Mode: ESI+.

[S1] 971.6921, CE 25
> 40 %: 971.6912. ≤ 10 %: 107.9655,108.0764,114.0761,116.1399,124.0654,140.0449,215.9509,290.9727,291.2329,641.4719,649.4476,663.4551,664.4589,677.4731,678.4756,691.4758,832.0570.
Formula: undetermined. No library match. tR 24.9 min.

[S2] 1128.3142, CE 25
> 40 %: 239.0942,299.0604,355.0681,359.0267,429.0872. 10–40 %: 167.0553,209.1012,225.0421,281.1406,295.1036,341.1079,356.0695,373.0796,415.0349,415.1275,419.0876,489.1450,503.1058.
Likely siloxane background ion. tR 25.1 min.

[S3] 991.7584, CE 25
> 40 %: 291.2309 [C19H31O2+],305.2464 [C20H33O2+],991.7570 [C62H103O9+ (precursor)]. 10–40 %: 361.2725 [C23H37O3+],669.5055 [C42H69O6+],683.5214 [C43H71O6+]. ≤ 10 %: 319.2616 [C21H35O2+],347.2568 [C22H35O3+],375.2876,655.4922.
Ion formula probably C62H103O9+. tR 26.1 min.
Possible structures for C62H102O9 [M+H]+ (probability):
- 0.11 CCCCCc1cc(C)c(CCCCCCCCC(=O)OCC(COC(=O)CCCCCCCCc2oc(CCCCC)c(C)c2C)OC(=O)CCCCCCCCc2oc(CCCCC)c(C)c2C)o1 (in silico)
- 0.89 not listed

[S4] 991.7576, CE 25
> 40 %: 305.2464 [C20H33O2+],991.7573 [C62H103O9+ (precursor)]. 10–40 %: 291.2308 [C19H31O2+],669.5057 [C42H69O6+]. ≤ 10 %: 347.2571,361.2724 [C23H37O3+],683.5213 [C43H71O6+].
Ion formula probably C62H103O9+. tR 25.8 min.
Possible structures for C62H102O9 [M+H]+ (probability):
- 0.11 CCCCCc1cc(C)c(CCCCCCCCC(=O)OCC(COC(=O)CCCCCCCCc2oc(CCCCC)c(C)c2C)OC(=O)CCCCCCCCc2oc(CCCCC)c(C)c2C)o1 (in silico)
- 0.89 not listed

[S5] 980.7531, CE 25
> 40 %: 291.2308 [C19H31O2+],627.4583 [C39H63O6+],935.6924 [C58H95O9+]. 10–40 %: 263.1997 [C17H27O2+],347.2555 [C22H35O3+],655.4913 [C41H67O6+]. ≤ 10 %: 113.9125,129.1192,175.1339,215.1810,225.0277,319.2255 [C20H31O3+],461.7774,528.3698,595.7017,677.4017,804.4698,845.0881.
Ion formula probably C60H102NO9+. tR 24.6 min.
Possible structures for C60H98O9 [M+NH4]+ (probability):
- 0.16 CCCCCc1cc(C)c(CCCCCCCCC(=O)OCC(COC(=O)CCCCCCCCc2oc(CCCCC)cc2C)OC(=O)CCCCCCCCc2oc(CCCCC)cc2C)o1 (in silico)
- 0.84 not listed

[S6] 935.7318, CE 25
> 40 %: 291.2309 [C19H31O2+],627.4959 [C40H67O5+]. 10–40 %: 347.2568 [C22H35O3+],655.4899 [C41H67O6+],935.7298 [C59H99O8+ (precursor)]. ≤ 10 %: 165.1264,235.1682,329.2465.
Ion formula probably C59H99O8+. tR 25.8 min.

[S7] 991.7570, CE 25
> 40 %: 305.2467 [C20H33O2+],991.7582 [C62H103O9+ (precursor)]. 10–40 %: 291.2311 [C19H31O2+],361.2729 [C23H37O3+],669.5065 [C42H69O6+]. ≤ 10 %: 347.2569,683.5219 [C43H71O6+].
Ion formula probably C62H103O9+. tR 25.7 min.
Possible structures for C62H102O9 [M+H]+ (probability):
- 0.11 CCCCCc1cc(C)c(CCCCCCCCC(=O)OCC(COC(=O)CCCCCCCCc2oc(CCCCC)c(C)c2C)OC(=O)CCCCCCCCc2oc(CCCCC)c(C)c2C)o1 (in silico)
- 0.89 not listed

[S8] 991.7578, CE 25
> 40 %: 291.2312 [C19H31O2+],305.2468 [C20H33O2+],991.7585 [C62H103O9+ (precursor)]. 10–40 %: 319.2626,669.5065 [C42H69O6+],683.5222 [C43H71O6+]. ≤ 10 %: 347.2570 [C22H35O3+],361.2732,375.2879,655.4914.
Ion formula probably C62H103O9+. tR 26.1 min.
Possible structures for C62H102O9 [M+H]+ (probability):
- 0.11 CCCCCc1cc(C)c(CCCCCCCCC(=O)OCC(COC(=O)CCCCCCCCc2oc(CCCCC)c(C)c2C)OC(=O)CCCCCCCCc2oc(CCCCC)c(C)c2C)o1 (in silico)
- 0.89 not listed

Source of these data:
Sample origin: Hevea guianensis
Acquired on: Thermo LTQ XL
Study design: Latex lipidomes of six Hevea species and varieties were compared to find lipid differences that may underlie latex properties. H. brasiliensis was compared with related Hevea species, using three biological replicates per sample.
Sample metadata: material: latex; method: positive mode, reversed phase C18; chromatography: Reversed phase; CERI L-column3 C18 Metal-Free column (100 x 2mm, 2µm)
Project: Comprehensive lipidomic analysis of six Hevea species and varieties related to latex biosynthesis
